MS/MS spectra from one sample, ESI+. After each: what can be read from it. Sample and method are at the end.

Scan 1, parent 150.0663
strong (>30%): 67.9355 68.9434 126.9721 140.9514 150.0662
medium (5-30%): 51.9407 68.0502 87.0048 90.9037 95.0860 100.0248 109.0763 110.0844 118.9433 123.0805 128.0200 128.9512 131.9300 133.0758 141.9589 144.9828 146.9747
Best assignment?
Ion formula probably C7H8N3O+. This spectrum alone may not be enough to confirm it. Some main peaks are unassigned, so the spectrum may be mixed. tR 2.2 min.

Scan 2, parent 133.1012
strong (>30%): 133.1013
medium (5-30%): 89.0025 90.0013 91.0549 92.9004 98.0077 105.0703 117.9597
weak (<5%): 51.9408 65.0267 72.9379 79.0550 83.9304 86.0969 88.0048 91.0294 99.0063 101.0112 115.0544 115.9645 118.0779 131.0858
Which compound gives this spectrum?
Composition C10H13+; not identified further. tR 2.3 min.

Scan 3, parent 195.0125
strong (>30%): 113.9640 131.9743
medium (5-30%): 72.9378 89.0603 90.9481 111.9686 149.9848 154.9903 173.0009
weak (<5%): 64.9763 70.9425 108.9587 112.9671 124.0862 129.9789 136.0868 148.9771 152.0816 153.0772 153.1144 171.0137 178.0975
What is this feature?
Ion formula probably C4H4N4NaO4+. This ion alone may not settle the call. Some main peaks are unassigned, so the spectrum may be mixed. tR 2.7 min.

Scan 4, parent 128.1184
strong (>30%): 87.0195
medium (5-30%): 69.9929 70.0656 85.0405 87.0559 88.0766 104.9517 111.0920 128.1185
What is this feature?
Ion formula probably C6H14N3+. Some main peaks are unassigned, so the spectrum may be mixed. tR 4.6 min.

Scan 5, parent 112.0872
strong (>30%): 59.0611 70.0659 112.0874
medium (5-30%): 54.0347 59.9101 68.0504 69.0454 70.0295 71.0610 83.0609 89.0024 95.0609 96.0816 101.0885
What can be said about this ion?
C5H10N3+; most likely C5H9N3 as [M+H]+. No structure assigned. tR 5.2 min.
Annotated peaks: 54.0347 C3H4N+; 59.0611 C2H7N2+; 68.0504 C4H6N+; 69.0454 C3H5N2+; 70.0659 C4H8N+; 71.0610 C3H7N2+; 83.0609 C4H7N2+; 95.0609 C5H7N2+; 112.0874 C5H10N3+ precursor

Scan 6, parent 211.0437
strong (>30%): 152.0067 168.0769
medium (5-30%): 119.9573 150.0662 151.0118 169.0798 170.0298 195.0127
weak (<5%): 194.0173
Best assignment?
No confident formula. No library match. tR 5.6 min.

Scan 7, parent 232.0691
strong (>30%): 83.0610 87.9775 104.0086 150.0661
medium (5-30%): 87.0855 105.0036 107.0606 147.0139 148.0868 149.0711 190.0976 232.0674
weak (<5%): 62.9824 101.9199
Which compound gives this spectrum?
By mass alone: 150.0661 C7H8N3O+, 107.0606 C6H7N2+, 83.0610 C4H7N2+. No confident formula. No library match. tR 5.7 min.

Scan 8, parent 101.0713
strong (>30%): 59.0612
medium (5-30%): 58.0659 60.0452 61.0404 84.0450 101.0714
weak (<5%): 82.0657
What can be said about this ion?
C4H9N2O+; most likely C4H8N2O as [M+H]+. No structure assigned. Class: Carboxylic acids and derivatives. tR 5.8 min.
Candidates for C4H8N2O [M+H]+, with the chance of each: 10% N-(1-aminoethylidene)acetamide, CC(=O)N=C(C)N; 5% N-(methyliminomethyl)acetamide, CN=CNC(C)=O; 85% something else
Annotated peaks: 58.0659 C3H8N+; 59.0612 C2H7N2+; 60.0452 C2H6NO+; 84.0450 C4H6NO+; 101.0714 C4H9N2O+ precursor

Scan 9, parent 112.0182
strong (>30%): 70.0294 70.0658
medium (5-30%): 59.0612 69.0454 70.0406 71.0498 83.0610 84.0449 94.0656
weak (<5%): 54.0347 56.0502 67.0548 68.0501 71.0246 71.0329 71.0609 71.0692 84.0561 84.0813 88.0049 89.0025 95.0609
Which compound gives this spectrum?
No confident formula. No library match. tR 5.8 min.

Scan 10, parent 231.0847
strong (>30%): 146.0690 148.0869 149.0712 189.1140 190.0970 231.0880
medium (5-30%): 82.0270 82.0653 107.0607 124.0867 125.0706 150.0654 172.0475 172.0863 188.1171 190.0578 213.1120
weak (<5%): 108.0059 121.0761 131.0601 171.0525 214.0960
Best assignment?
By mass alone: 148.0869 C8H10N3+, 107.0607 C6H7N2+, 82.0653 C5H8N+. No confident formula. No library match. tR 5.8 min.

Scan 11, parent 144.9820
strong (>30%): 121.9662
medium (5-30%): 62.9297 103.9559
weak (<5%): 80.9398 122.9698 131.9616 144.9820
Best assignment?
Reads as inorganic or metal-containing ion. tR 5.8 min.

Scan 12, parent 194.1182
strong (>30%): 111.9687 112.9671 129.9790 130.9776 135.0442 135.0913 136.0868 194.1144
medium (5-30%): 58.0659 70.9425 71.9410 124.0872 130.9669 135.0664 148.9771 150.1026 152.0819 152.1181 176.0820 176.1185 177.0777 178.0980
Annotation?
Mass differences fit C3H9N to 135.0442. By mass alone: 152.0819 C7H10N3O+, 150.1026 C8H12N3+, 124.0872 C6H10N3+. No confident formula. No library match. tR 5.9 min.

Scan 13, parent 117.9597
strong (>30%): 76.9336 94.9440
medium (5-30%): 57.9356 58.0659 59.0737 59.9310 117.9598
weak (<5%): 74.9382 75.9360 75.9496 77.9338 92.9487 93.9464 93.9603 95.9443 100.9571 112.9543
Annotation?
Reads as inorganic or metal-containing ion. tR 6.0 min.

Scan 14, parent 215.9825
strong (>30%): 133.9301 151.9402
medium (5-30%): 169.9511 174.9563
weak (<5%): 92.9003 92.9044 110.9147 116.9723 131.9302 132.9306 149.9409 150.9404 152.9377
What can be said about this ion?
Reads as inorganic or metal-containing ion. tR 6.0 min.

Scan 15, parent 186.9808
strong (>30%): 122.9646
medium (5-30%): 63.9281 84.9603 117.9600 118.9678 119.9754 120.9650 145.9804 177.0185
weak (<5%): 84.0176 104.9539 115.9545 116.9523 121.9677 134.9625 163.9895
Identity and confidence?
Reads as inorganic or metal-containing ion. tR 6.1 min.

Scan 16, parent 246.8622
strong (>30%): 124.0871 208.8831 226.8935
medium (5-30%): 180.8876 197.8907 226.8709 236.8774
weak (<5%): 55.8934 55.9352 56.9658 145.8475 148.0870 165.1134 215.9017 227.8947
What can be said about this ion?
Reads as inorganic or metal-containing ion. tR 6.3 min.

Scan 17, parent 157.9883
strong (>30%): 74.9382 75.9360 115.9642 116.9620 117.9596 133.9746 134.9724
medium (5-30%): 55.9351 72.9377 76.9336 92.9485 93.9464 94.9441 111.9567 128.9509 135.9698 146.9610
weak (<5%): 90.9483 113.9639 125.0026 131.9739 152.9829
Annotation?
Reads as inorganic or metal-containing ion. tR 6.4 min.

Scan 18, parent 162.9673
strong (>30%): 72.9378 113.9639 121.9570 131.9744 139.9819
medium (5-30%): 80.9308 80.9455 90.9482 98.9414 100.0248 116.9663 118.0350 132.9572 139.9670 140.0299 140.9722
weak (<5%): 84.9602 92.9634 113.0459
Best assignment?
Reads as inorganic or metal-containing ion. tR 6.5 min.

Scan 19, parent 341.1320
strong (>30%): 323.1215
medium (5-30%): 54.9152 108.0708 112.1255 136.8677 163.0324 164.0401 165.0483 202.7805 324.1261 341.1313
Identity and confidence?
Ion formula probably C19H21N2O2S+. tR 10.1 min.
Annotated peaks: 163.0324 C8H7N2S+; 164.0401 C8H8N2S+•; 165.0483 C8H9N2S+; 323.1215 C19H19N2OS+; 341.1313 C19H21N2O2S+ precursor

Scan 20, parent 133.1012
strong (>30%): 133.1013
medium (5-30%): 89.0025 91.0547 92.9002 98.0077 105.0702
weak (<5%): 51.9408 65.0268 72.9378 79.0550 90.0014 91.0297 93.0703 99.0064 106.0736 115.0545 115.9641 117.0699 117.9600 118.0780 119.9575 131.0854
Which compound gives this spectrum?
Composition C10H13+; not identified further. tR 10.3 min.

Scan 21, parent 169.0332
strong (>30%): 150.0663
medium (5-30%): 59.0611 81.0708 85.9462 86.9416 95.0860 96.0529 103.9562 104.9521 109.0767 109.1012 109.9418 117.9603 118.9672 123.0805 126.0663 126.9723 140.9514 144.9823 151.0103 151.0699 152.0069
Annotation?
Ion formula probably C3H6N4NaO3+. This spectrum alone may not be enough to confirm it. Some main peaks are unassigned, so the spectrum may be mixed. tR 10.5 min.

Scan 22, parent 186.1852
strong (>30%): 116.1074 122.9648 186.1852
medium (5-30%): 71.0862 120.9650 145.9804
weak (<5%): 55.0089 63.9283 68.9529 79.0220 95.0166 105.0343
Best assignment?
C11H24NO+; most likely C11H23NO as [M+H]+. No structure assigned. A better scan would help confirm this. tR 10.5 min.
Candidates for C11H23NO [M+H]+, with the chance of each: 13% CCC(C)CNC(=O)C(C)C(C)C (in silico); 8% 3-methyl-N-(2-methylbutyl)pentanamide, CCC(C)CNC(=O)CC(C)CC; 4% N-[(2S)-2-methylbutyl]hexanamide, CCCCCC(=O)NCC(C)CC; 3% N-pentylhexanamide, CCCCCNC(=O)CCCCC; 72% something else
Annotated peaks: 71.0862 C5H11+; 116.1074 C6H14NO+; 186.1852 C11H24NO+ precursor

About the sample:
MS platform: Q Exactive
Run details: run type: blank; method: C18 RP UHPLC, Q Exactive, positive mode
Title: Lab Serum Samples 11122019
Accession: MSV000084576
